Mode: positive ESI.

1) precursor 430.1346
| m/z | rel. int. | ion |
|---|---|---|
| 201.0908 | 25 | C13H13O2+ |
| 229.0862 | 24 | C14H13O3+ |
| 243.1013 | 25 | C15H15O3+ |
| 275.0919 | 26 | C15H15O5+ |
| 285.1122 | 43 | C17H17O4+ |
| 287.0913 | 26 | C16H15O5+ |
| 287.1276 | 26 | C17H19O4+ |
| 303.0863 | 30 | C16H15O6+ |
| 303.1223 | 38 | C17H19O5+ |
| 313.1068 | 37 |  |
| 321.0975 | 29 | C16H17O7+ |
| 331.0807 | 44 | C17H15O7+ |
| 331.1176 | 78 |  |
| 349.0914 | 74 | C17H17O8+ |
| 349.1288 | 65 |  |
| 359.1132 | 64 |  |
| 367.0992 | 51 |  |
| 377.0857 | 78 | C18H17O9+ |
| 377.1241 | 100 |  |
| 395.0966 | 88 | C18H19O10+ |
| 395.1343 | 86 |  |
| 413.0993 | 41 |  |
Result: Ion C18H24NO11+, likely [M+NH4]+ of C18H20O11; structure open. RT 2.9 min.

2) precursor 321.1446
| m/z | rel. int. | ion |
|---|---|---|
| 143.0855 | 2 | C11H11+ |
| 145.1011 | 2 | C11H13+ |
| 171.1167 | 2 | C13H15+ |
| 201.0917 | 2 | C13H13O2+ |
| 204.1022 | 2 | C12H14NO2+ |
| 229.0863 | 2 | C14H13O3+ |
| 232.0966 | 2 | C13H14NO3+ |
| 257.0895 | 3 |  |
| 257.1227 | 3 |  |
| 259.1079 | 3 | C14H15N2O3+ |
| 259.1454 | 2 |  |
| 275.1000 | 5 |  |
| 275.1361 | 5 |  |
| 276.1252 | 2 |  |
| 277.1176 | 2 | C14H17N2O4+ |
| 277.1552 | 3 | C15H21N2O3+ |
| 285.1207 | 3 |  |
| 289.1176 | 2 | C15H17N2O4+ |
| 303.0960 | 10 |  |
| 303.1336 | 18 | C16H19N2O4+ |
| 304.1188 | 3 | C16H18NO5+ |
| 321.1454 | 100 | C16H21N2O5+ precursor |
Result: The ion is C16H21N2O5+. A better scan would help confirm this. RT 2.6 min.

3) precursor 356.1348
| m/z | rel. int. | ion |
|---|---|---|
| 187.0747 | 23 | C12H11O2+ |
| 189.0919 | 24 | C12H13O2+ |
| 257.1164 | 23 |  |
| 264.0866 | 24 | C13H14NO5+ |
| 274.1085 | 28 | C15H16NO4+ |
| 275.0921 | 34 | C15H15O5+ |
| 292.0826 | 28 | C14H14NO6+ |
| 292.1186 | 39 | C15H18NO5+ |
| 293.1059 | 43 |  |
| 303.0868 | 28 | C16H15O6+ |
| 303.1231 | 30 |  |
| 310.0973 | 28 |  |
| 310.1255 | 28 |  |
| 320.0769 | 32 |  |
| 320.1137 | 54 | C16H18NO6+ |
| 321.0995 | 73 |  |
| 321.1355 | 29 |  |
| 338.0860 | 42 |  |
| 338.1210 | 65 |  |
| 338.1590 | 30 |  |
| 339.1128 | 100 |  |
| 356.1369 | 73 | C16H22NO8+ precursor |
Result: Best ion formula, uncertain: C16H22NO8+. RT 2.4 min.

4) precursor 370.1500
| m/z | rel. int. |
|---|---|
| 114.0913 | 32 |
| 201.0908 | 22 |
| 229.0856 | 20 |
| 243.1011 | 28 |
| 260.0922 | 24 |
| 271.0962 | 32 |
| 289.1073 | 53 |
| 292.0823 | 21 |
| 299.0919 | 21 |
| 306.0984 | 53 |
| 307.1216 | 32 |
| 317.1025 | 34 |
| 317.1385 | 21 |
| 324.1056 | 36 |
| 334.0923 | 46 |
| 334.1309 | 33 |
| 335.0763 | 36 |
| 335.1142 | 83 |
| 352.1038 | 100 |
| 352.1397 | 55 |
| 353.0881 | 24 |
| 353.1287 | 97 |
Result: Mass differences fit H2O to 352.1397. Small ions: 114.0913 C6H12NO+. RT 2.6 min.

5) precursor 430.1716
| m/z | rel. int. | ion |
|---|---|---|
| 241.0866 | 21 |  |
| 243.1014 | 23 |  |
| 285.0762 | 20 | C16H13O5+ |
| 285.1123 | 30 | C17H17O4+ |
| 287.0911 | 22 | C16H15O5+ |
| 303.0859 | 35 | C16H15O6+ |
| 303.1223 | 32 | C17H19O5+ |
| 313.1063 | 26 | C18H17O5+ |
| 321.0979 | 32 | C16H17O7+ |
| 331.0806 | 50 | C17H15O7+ |
| 331.1182 | 50 | C18H19O6+ |
| 349.0920 | 73 | C17H17O8+ |
| 349.1292 | 48 | C18H21O7+ |
| 359.0764 | 22 |  |
| 359.1127 | 36 | C19H19O7+ |
| 367.1005 | 42 |  |
| 377.0862 | 69 |  |
| 377.1245 | 66 | C19H21O8+ |
| 395.0973 | 100 |  |
| 395.1351 | 69 | C19H23O9+ |
| 412.1223 | 21 |  |
| 413.1009 | 47 |  |
Result: Ion C19H28NO10+, likely [M+NH4]+ of C19H24O10; structure open. RT 2.5 min.

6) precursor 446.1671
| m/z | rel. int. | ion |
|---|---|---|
| 213.0913 | 26 | C14H13O2+ |
| 259.0960 | 39 |  |
| 285.1115 | 30 | C17H17O4+ |
| 301.1070 | 48 | C17H17O5+ |
| 303.1225 | 26 | C17H19O5+ |
| 305.1025 | 25 | C16H17O6+ |
| 319.0811 | 37 | C16H15O7+ |
| 319.1130 | 42 |  |
| 329.1019 | 53 | C18H17O6+ |
| 337.0911 | 27 | C16H17O8+ |
| 347.0753 | 31 | C17H15O8+ |
| 347.1127 | 80 | C18H19O7+ |
| 365.0864 | 66 | C17H17O9+ |
| 365.1235 | 97 | C18H21O8+ |
| 375.1074 | 69 | C19H19O8+ |
| 383.0913 | 36 |  |
| 383.1373 | 32 |  |
| 393.0796 | 44 |  |
| 393.1207 | 100 |  |
| 411.0897 | 64 |  |
| 411.1367 | 92 |  |
| 429.1468 | 32 |  |
Result: Ion C19H28NO11+, likely [M+NH4]+ of C19H24O11; structure open. RT 2.7 min.

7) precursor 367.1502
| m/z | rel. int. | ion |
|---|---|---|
| 173.0962 | 7 | C12H13O+ |
| 185.0964 | 7 | C13H13O+ |
| 201.0906 | 9 | C13H13O2+ |
| 213.0907 | 7 | C14H13O2+ |
| 215.1068 | 8 | C14H15O2+ |
| 243.1015 | 8 | C15H15O3+ |
| 257.1177 | 8 | C16H17O3+ |
| 275.0939 | 9 |  |
| 285.1129 | 11 |  |
| 303.0931 | 13 |  |
| 303.1239 | 14 |  |
| 304.1183 | 9 | C16H18NO5+ |
| 305.1498 | 10 | C16H21N2O4+ |
| 307.1277 | 8 | C15H19N2O5+ |
| 321.1071 | 12 | C15H17N2O6+ |
| 321.1403 | 13 |  |
| 331.1239 | 20 |  |
| 332.1102 | 9 |  |
| 349.1001 | 23 |  |
| 349.1385 | 53 | C17H21N2O6+ |
| 350.1298 | 18 |  |
| 367.1505 | 100 | C17H23N2O7+ precursor |
Result: Best ion formula, uncertain: C17H23N2O7+. A better scan would help confirm this. RT 2.7 min.

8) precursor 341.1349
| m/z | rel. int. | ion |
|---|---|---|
| 147.0804 | 10 | C10H11O+ |
| 159.0808 | 13 | C11H11O+ |
| 161.0964 | 12 | C11H13O+ |
| 175.0758 | 12 | C11H11O2+ |
| 189.0904 | 16 | C12H13O2+ |
| 217.0862 | 12 | C13H13O3+ |
| 231.0998 | 13 |  |
| 234.1124 | 14 | C13H16NO3+ |
| 237.1239 | 13 | C12H17N2O3+ |
| 259.0978 | 17 |  |
| 260.0924 | 11 | C14H14NO4+ |
| 277.1151 | 26 |  |
| 278.1030 | 20 | C14H16NO5+ |
| 281.1139 | 11 | C13H17N2O5+ |
| 295.1277 | 24 | C14H19N2O5+ |
| 296.1121 | 17 | C14H18NO6+ |
| 305.1093 | 30 |  |
| 306.0958 | 25 |  |
| 323.1227 | 63 | C15H19N2O6+ |
| 323.1604 | 14 |  |
| 324.1089 | 44 | C15H18NO7+ |
| 341.1359 | 100 | C15H21N2O7+ precursor |
Result: Best ion formula, uncertain: C15H21N2O7+. Likely class: Carboxylic acids and derivatives. A better scan would help confirm this. RT 2.4 min.

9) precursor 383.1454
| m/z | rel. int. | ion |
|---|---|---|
| 114.0913 | 33 | C6H12NO+ |
| 201.0914 | 21 | C13H13O2+ |
| 213.0911 | 18 | C14H13O2+ |
| 217.0860 | 16 | C13H13O3+ |
| 227.1069 | 20 | C15H15O2+ |
| 255.0998 | 20 |  |
| 273.1131 | 16 | C16H17O4+ |
| 301.1087 | 27 |  |
| 305.1097 | 16 | C12H19NO8+• |
| 319.0845 | 20 |  |
| 319.1235 | 32 |  |
| 320.1136 | 19 | C16H18NO6+ |
| 323.1218 | 16 |  |
| 329.1016 | 20 |  |
| 337.0930 | 19 | C16H17O8+ |
| 337.1366 | 24 |  |
| 347.1198 | 36 |  |
| 348.1105 | 34 |  |
| 365.0875 | 21 |  |
| 365.1343 | 87 | C17H21N2O7+ |
| 366.1190 | 45 | C17H20NO8+ |
| 383.1456 | 100 | C17H23N2O8+ precursor |
Result: Best ion formula, uncertain: C17H23N2O8+. RT 2.6 min.

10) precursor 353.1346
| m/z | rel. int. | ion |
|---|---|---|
| 173.0962 | 8 | C12H13O+ |
| 199.1116 | 8 | C14H15O+ |
| 201.0914 | 11 | C13H13O2+ |
| 215.1071 | 9 | C14H15O2+ |
| 229.0856 | 9 | C14H13O3+ |
| 243.1007 | 15 | C15H15O3+ |
| 271.0972 | 13 |  |
| 275.1012 | 9 | C11H17NO7+• |
| 289.0729 | 8 |  |
| 289.1127 | 22 |  |
| 290.1001 | 11 |  |
| 291.1325 | 9 |  |
| 293.1118 | 13 |  |
| 307.1267 | 26 |  |
| 308.1124 | 8 | C15H18NO6+ |
| 317.1079 | 19 |  |
| 335.0825 | 9 |  |
| 335.1227 | 78 | C16H19N2O6+ |
| 335.1605 | 20 |  |
| 336.1081 | 24 | C16H18NO7+ |
| 336.1480 | 10 |  |
| 353.1336 | 100 | C16H21N2O7+ precursor |
Result: Best ion formula, uncertain: C16H21N2O7+. RT 2.7 min.

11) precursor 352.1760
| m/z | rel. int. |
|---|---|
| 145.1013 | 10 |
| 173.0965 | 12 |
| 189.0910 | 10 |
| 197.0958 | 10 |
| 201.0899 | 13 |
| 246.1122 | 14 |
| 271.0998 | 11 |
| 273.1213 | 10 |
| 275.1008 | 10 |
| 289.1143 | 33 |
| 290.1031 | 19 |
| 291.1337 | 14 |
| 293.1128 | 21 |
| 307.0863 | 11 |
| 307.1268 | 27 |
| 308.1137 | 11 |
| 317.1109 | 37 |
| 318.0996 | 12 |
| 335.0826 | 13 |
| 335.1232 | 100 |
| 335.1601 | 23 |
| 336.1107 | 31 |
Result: Small ions: 145.1013 C11H13+. RT 2.4 min.

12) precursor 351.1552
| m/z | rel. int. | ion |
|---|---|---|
| 157.1012 | 3 | C12H13+ |
| 199.1119 | 3 | C14H15O+ |
| 213.0905 | 4 | C14H13O2+ |
| 227.1072 | 3 | C15H15O2+ |
| 259.0978 | 4 |  |
| 287.0950 | 5 |  |
| 287.1320 | 5 |  |
| 288.1220 | 3 | C16H18NO4+ |
| 289.1168 | 4 |  |
| 289.1541 | 3 | C16H21N2O3+ |
| 291.0945 | 3 |  |
| 291.1323 | 4 |  |
| 305.1095 | 8 |  |
| 305.1490 | 6 | C16H21N2O4+ |
| 307.1654 | 3 | C16H23N2O4+ |
| 315.0926 | 4 |  |
| 315.1302 | 5 |  |
| 319.1289 | 5 | C16H19N2O5+ |
| 333.1062 | 15 |  |
| 333.1440 | 24 | C17H21N2O5+ |
| 334.1332 | 9 |  |
| 351.1563 | 100 | C17H23N2O6+ precursor |
Result: Best ion formula, uncertain: C17H23N2O6+. A better scan would help confirm this. RT 2.8 min.

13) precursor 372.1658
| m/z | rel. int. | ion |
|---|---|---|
| 189.0908 | 21 | C12H13O2+ |
| 201.0904 | 24 | C13H13O2+ |
| 217.0855 | 22 |  |
| 229.1217 | 21 | C15H17O2+ |
| 245.0805 | 30 | C14H13O4+ |
| 245.1165 | 25 | C15H17O3+ |
| 247.0955 | 22 | C14H15O4+ |
| 273.0761 | 32 | C15H13O5+ |
| 273.1122 | 50 | C16H17O4+ |
| 291.0864 | 54 | C15H15O6+ |
| 291.1224 | 47 | C16H19O5+ |
| 301.1064 | 36 | C17H17O5+ |
| 309.0971 | 55 | C15H17O7+ |
| 309.1331 | 25 | C16H21O6+ |
| 319.0810 | 47 |  |
| 319.1176 | 70 | C17H19O6+ |
| 336.1089 | 25 |  |
| 337.0916 | 100 |  |
| 337.1288 | 94 | C17H21O7+ |
| 354.1157 | 47 |  |
| 355.1030 | 59 |  |
| 355.1397 | 49 | C17H23O8+ |
Result: Ion C17H26NO8+, likely [M+NH4]+ of C17H22O8; structure open. RT 2.8 min.

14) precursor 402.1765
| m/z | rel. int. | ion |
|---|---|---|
| 83.0493 | 17 | C5H7O+ |
| 231.1015 | 20 |  |
| 247.0968 | 19 |  |
| 257.0815 | 16 | C15H13O4+ |
| 257.1163 | 15 | C16H17O3+ |
| 259.0958 | 17 | C15H15O4+ |
| 275.0911 | 36 | C15H15O5+ |
| 285.0754 | 19 | C16H13O5+ |
| 285.1065 | 21 |  |
| 293.1013 | 22 | C15H17O6+ |
| 303.0858 | 41 | C16H15O6+ |
| 303.1222 | 34 | C17H19O5+ |
| 321.0966 | 66 | C16H17O7+ |
| 321.1333 | 31 | C17H21O6+ |
| 331.0801 | 22 |  |
| 331.1176 | 29 | C18H19O6+ |
| 339.1078 | 52 | C16H19O8+ |
| 349.0912 | 66 |  |
| 349.1283 | 49 | C18H21O7+ |
| 367.1019 | 100 |  |
| 367.1396 | 57 | C18H23O8+ |
| 385.1090 | 44 |  |
Result: The ion is C18H28NO9+. RT 2.8 min.

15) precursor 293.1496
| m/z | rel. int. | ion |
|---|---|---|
| 84.0809 | 1 | C5H10N+ |
| 108.0808 | 3 | C7H10N+ |
| 135.0918 | 2 | C8H11N2+ |
| 136.0753 | 2 | C8H10NO+ |
| 154.0862 | 2 | C8H12NO2+ |
| 159.0808 | 1 | C11H11O+ |
| 166.0495 | 2 | C8H8NO3+ |
| 180.1021 | 2 | C10H14NO2+ |
| 203.1185 | 1 | C12H15N2O+ |
| 204.1022 | 1 | C12H14NO2+ |
| 231.1141 | 1 |  |
| 232.0971 | 1 | C13H14NO3+ |
| 247.1091 | 3 |  |
| 247.1465 | 2 |  |
| 248.1290 | 1 | C14H18NO3+ |
| 249.1234 | 2 | C13H17N2O3+ |
| 263.1382 | 3 | C14H19N2O3+ |
| 275.0656 | 1 |  |
| 275.1031 | 6 |  |
| 275.1389 | 8 | C15H19N2O3+ |
| 276.0871 | 1 |  |
| 293.1504 | 100 | C15H21N2O4+ precursor |
Result: Best ion formula, uncertain: C15H21N2O4+. RT 2.3 min.

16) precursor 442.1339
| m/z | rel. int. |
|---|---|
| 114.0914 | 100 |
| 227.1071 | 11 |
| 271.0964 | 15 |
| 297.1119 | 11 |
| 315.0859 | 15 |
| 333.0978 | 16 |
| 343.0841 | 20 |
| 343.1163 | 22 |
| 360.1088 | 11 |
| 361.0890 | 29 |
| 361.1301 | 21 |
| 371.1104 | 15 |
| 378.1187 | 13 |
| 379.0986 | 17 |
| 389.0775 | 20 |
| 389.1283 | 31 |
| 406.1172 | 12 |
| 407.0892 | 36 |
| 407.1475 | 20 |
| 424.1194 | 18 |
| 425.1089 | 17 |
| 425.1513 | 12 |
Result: Best ion formula, uncertain: C19H24NO11+. RT 2.6 min.

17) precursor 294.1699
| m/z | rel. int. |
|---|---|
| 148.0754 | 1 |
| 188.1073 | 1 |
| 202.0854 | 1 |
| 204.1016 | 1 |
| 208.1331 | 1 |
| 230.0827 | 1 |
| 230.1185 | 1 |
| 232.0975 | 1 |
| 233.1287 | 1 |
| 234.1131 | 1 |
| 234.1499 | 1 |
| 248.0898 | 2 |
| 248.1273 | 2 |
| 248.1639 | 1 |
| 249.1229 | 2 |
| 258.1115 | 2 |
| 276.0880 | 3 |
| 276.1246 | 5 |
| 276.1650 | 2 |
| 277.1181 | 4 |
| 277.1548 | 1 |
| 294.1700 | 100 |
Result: Best ion formula, uncertain: C16H24NO4+. RT 2.5 min.

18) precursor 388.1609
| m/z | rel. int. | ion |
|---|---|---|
| 189.0909 | 20 | C12H13O2+ |
| 217.0866 | 29 |  |
| 233.0811 | 20 |  |
| 243.1019 | 27 | C15H15O3+ |
| 247.0968 | 18 | C14H15O4+ |
| 261.0760 | 29 | C14H13O5+ |
| 261.1116 | 30 | C15H17O4+ |
| 271.0964 | 26 | C16H15O4+ |
| 279.0864 | 27 | C14H15O6+ |
| 289.0712 | 30 | C15H13O6+ |
| 289.1068 | 47 | C16H17O5+ |
| 307.0809 | 69 | C15H15O7+ |
| 307.1172 | 42 | C16H19O6+ |
| 317.1020 | 37 | C17H17O6+ |
| 325.0919 | 57 | C15H17O8+ |
| 325.1286 | 18 | C16H21O7+ |
| 335.0759 | 55 |  |
| 335.1129 | 58 | C17H19O7+ |
| 353.0868 | 100 |  |
| 353.1236 | 70 | C17H21O8+ |
| 371.0916 | 38 |  |
| 371.1340 | 25 | C17H23O9+ |
Result: Ion C17H26NO9+, likely [M+NH4]+ of C17H22O9; structure open. RT 2.3 min.

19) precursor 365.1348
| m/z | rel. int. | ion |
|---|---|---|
| 185.0962 | 4 | C13H13O+ |
| 213.0914 | 5 | C14H13O2+ |
| 241.0863 | 4 | C15H13O3+ |
| 273.1148 | 5 |  |
| 275.1398 | 5 | C15H19N2O3+ |
| 285.1194 | 4 |  |
| 287.0995 | 5 | C12H17NO7+• |
| 301.1144 | 11 | C13H19NO7+• |
| 302.1017 | 4 | C16H16NO5+ |
| 303.1346 | 9 | C16H19N2O4+ |
| 305.1132 | 4 | C15H17N2O5+ |
| 319.0878 | 5 |  |
| 319.1280 | 17 | C16H19N2O5+ |
| 320.1133 | 4 | C16H18NO6+ |
| 321.1449 | 5 | C16H21N2O5+ |
| 329.1110 | 11 |  |
| 347.0817 | 8 |  |
| 347.1238 | 42 | C17H19N2O6+ |
| 347.1612 | 15 |  |
| 348.1119 | 7 |  |
| 348.1537 | 7 |  |
| 365.1345 | 100 | C17H21N2O7+ precursor |
Result: Best ion formula, uncertain: C17H21N2O7+. RT 2.3 min.

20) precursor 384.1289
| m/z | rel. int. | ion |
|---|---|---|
| 215.1062 | 27 | C14H15O2+ |
| 257.1158 | 27 |  |
| 275.0915 | 32 | C15H15O5+ |
| 285.1123 | 45 |  |
| 303.0868 | 55 | C16H15O6+ |
| 303.1229 | 52 |  |
| 313.1073 | 32 |  |
| 320.1136 | 47 | C16H18NO6+ |
| 321.0990 | 50 |  |
| 321.1358 | 37 |  |
| 331.0820 | 38 | C17H15O7+ |
| 331.1180 | 72 |  |
| 338.1247 | 37 | C16H20NO7+ |
| 348.1089 | 56 | C17H18NO7+ |
| 348.1455 | 29 |  |
| 349.0919 | 85 | C17H17O8+ |
| 349.1289 | 100 |  |
| 366.1155 | 83 |  |
| 366.1631 | 32 |  |
| 367.1045 | 71 |  |
| 367.1422 | 86 |  |
| 384.1286 | 32 | C17H22NO9+ precursor |
Result: Best ion formula, uncertain: C17H22NO9+. RT 2.8 min.

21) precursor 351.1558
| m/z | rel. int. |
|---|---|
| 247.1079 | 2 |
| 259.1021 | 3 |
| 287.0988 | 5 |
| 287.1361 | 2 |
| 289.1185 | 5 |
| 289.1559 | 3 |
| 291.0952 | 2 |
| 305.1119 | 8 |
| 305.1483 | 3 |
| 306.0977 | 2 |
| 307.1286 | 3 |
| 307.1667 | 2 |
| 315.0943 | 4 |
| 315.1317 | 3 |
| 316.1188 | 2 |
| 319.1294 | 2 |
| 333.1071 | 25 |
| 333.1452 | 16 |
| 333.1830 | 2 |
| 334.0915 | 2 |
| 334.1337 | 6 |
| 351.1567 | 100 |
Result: Best ion formula, uncertain: C17H23N2O6+. A better scan would help confirm this. RT 2.3 min.

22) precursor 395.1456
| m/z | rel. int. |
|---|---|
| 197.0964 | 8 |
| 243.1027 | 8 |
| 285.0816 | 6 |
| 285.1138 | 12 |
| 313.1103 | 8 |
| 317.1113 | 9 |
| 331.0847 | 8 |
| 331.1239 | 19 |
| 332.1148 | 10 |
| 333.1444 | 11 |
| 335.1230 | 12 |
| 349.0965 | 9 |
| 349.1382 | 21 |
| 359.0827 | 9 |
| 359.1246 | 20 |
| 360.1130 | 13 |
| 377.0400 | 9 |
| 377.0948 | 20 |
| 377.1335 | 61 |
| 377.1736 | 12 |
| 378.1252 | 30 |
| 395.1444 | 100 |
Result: Best ion formula, uncertain: C18H23N2O8+. A better scan would help confirm this. RT 2.4 min.

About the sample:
Source given for the study: environmental samples
Mass spectrometer: Q Exactive
Preparation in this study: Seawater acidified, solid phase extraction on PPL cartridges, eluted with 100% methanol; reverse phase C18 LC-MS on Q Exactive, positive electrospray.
Extract: solid phase extraction (PPL), methanol
Material: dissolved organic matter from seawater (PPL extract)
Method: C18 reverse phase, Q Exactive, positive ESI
Data set: Lab ETNP 2017 and 2018
